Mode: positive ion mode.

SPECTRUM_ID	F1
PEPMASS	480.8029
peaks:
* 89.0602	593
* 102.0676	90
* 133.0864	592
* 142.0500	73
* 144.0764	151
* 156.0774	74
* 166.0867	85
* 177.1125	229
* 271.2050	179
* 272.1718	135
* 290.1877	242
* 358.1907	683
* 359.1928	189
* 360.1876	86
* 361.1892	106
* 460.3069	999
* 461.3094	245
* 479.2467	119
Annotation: Small ions: 166.0867 C9H12NO2+, 142.0500 C6H8NO3+, 133.0864 C6H13O3+, 89.0602 C4H9O2+. Possible markers: 133.0864 (polyethylene glycol unit), 89.0602 (polyethylene glycol unit). Observed at 4.4 min.

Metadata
Organism listed for the study: Homo sapiens
Mass spectrometer: maXis
Preparation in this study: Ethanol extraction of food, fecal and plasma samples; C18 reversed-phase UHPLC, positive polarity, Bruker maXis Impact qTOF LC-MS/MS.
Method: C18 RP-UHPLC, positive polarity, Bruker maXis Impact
Extract: ethanol
Study: CIAO C18-LC-MS/MS Positive Polarity
